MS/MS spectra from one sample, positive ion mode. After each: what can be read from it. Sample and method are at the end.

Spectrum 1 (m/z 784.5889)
strong (>30%): 184.0139 724.5058 [C41H73O8P+•]
medium (5-30%): 600.5302 723.6232 725.4966 726.5285 741.4899
weak (<5%): 601.5961 659.6230 660.6416
Ion formula probably C44H83NO8P+. Class: Glycerophospholipids. This scan alone may not settle the call. RT = 20.4 min

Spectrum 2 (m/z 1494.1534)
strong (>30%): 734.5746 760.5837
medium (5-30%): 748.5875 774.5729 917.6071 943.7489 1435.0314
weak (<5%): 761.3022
Ion formula probably C80H164N2NaO16P2+. This ion alone may not settle the call. Much of the strong signal is not assigned to this ion. RT = 20.5 min

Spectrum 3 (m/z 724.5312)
strong (>30%): 361.2913 [C27H37+] 706.5168
medium (5-30%): 266.3104 680.5112
weak (<5%): 269.3009 583.4916 681.5086
Ion formula probably C41H75NO7P+. This scan alone may not settle the call. RT = 20.3 min

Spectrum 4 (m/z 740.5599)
strong (>30%): 146.9827 [C2H5NaO4P+] 535.5116 [C35H67O3+] 681.4869 [C37H71NaO7P+ loss of C3H9N]
medium (5-30%): 557.4935 [C35H66NaO3+] 740.5607 [C40H80NNaO7P+ precursor]
weak (<5%): 237.2227
A weak lead: PC O-32:1, C40H80NO7P, [M+Na]+. RT = 20.3 min

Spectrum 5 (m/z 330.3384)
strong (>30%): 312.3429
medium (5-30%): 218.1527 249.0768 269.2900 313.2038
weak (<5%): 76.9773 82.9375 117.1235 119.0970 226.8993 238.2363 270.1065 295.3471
Ion formula probably C20H44NO2+. Much of the strong signal is not assigned to this ion. RT = 20.3 min

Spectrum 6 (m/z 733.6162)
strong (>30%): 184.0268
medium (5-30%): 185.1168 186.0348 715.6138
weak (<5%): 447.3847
Ion formula probably C41H84N2O6P+. What was isolated is the M+2 isotope of that ion. RT = 20.6 min

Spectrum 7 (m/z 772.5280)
strong (>30%): 164.0094 [C2H8NNaO4P+] 184.0745 631.5101 729.4875 [C41H71NaO7P+ loss of C2H5N]
medium (5-30%): 120.9669 145.9987 [C2H6NNaO3P+] 279.2701 [C19H35O+] 489.2406 [C25H39NaO6P+] 609.5278 [C41H69O3+]
weak (<5%): 93.0704 95.0861 [C7H11+] 97.0654 107.0862 109.1019 121.1020 135.1177 162.9568 176.9934 185.0780 386.2457 417.2405 463.2249 [C23H37NaO6P+] 649.5208 772.5247 [C43H76NNaO7P+ precursor]
Ion formula probably C43H76NNaO7P+. Class: Glycerophospholipids. RT = 20.5 min

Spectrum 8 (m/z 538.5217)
strong (>30%): 264.2698 [C18H34N+]
medium (5-30%): 97.8609 123.0990 124.9201 143.1383 144.9066 154.8827 252.2696 [C17H34N+] 252.2940 282.2784 310.9521 324.4001 325.0068 339.7477 440.3610
A weak lead: Cer 34:1;O2, C34H67NO3, [M+H]+. This scan alone may not settle the call. RT = 21.0 min

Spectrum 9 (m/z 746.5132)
strong (>30%): 120.9668 164.0093 [C2H8NNaO4P+] 184.0744 463.2247 [C23H37NaO6P+] 605.4940 703.4715 [C39H69NaO7P+ loss of C2H5N]
medium (5-30%): 95.0861 [C7H11+] 97.0653 [C6H9O+] 121.1019 [C9H13+] 145.9987 [C2H6NNaO3P+] 185.0780 279.2699 [C19H35O+] 386.2453 [C18H38NNaO4P+] 417.2401 [C19H39NaO6P+] 583.5117 623.5045 746.5111 [C41H74NNaO7P+ precursor]
weak (<5%): 91.0547 93.0704 97.1018 107.0861 109.1018 [C8H13+] 119.0862 135.1178 [C10H15+] 176.9934 [C3H7NaO5P+] 186.0788 203.1807 [C15H23+] 399.2292
Ion formula probably C41H74NNaO7P+. Class: Glycerophospholipids. RT = 20.4 min

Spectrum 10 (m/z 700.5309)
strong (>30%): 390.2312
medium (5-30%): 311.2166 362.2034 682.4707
Ion formula C39H75NO7P+; adduct and structure open. This scan alone may not settle the call. Much of the strong signal is not assigned to this ion. RT = 20.5 min

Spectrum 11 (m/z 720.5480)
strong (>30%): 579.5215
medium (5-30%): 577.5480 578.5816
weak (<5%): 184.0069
Ion formula probably C39H77NO8P+. What was isolated is the M+2 isotope of that ion. RT = 21.1 min

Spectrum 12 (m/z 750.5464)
strong (>30%): 392.3183 [C24H42NO3+]
medium (5-30%): 184.0738 [C5H15NO4P+] 185.1509 359.2900 626.6404 732.6144
weak (<5%): 294.3004
Ion formula probably C43H77NO7P+. RT = 21.0 min

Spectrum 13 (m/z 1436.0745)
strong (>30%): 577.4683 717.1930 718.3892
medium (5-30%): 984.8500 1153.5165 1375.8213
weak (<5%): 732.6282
Ion formula probably C78H153N2O16P2+. This ion alone may not settle the call. Much of the strong signal is not assigned to this ion. RT = 21.1 min

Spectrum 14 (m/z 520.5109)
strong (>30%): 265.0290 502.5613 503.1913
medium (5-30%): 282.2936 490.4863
Ion formula probably C34H66NO2+. This scan alone may not settle the call. Much of the strong signal is not assigned to this ion. RT = 21.0 min

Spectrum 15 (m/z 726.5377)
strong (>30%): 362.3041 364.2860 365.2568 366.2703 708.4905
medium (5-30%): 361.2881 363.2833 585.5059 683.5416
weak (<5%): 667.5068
Ion formula probably C41H75NO7P+. What was isolated is the M+2 isotope of that ion. RT = 20.4 min

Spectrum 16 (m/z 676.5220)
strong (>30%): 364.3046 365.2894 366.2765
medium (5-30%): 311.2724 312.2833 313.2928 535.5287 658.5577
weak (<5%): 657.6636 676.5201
Ion formula probably C37H73NO7P+. What was isolated is the M+2 isotope of that ion. RT = 20.3 min

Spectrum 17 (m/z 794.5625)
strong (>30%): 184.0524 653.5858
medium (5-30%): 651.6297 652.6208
Ion formula probably C45H79NO8P+. What was isolated is the M+2 isotope of that ion. RT = 20.8 min

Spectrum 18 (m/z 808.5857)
strong (>30%): 146.9827 [C2H5NaO4P+] 603.5386 [C39H71O4+] 625.5208
medium (5-30%): 467.2560 [C23H41NaO6P+] 749.5139 [C41H75NaO8P+ loss of C3H9N] 808.5872 [C44H84NNaO8P+ precursor]
weak (<5%): 265.2543 [C18H33O+] 504.3471
Ion formula C44H84NNaO8P+; adduct and structure open. Class: Glycerophospholipids. RT = 20.8 min

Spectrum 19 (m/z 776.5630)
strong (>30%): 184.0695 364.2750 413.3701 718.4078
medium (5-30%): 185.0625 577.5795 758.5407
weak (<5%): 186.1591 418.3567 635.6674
Ion formula probably C45H79NO7P+. RT = 21.1 min

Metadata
Species: Homo sapiens
Acquired on: LTQ Orbitrap Velos
Sample metadata: material: cells; treatment: viral protein NSP8 plasmid; time: 48 h; strain: HEK293T
Dataset: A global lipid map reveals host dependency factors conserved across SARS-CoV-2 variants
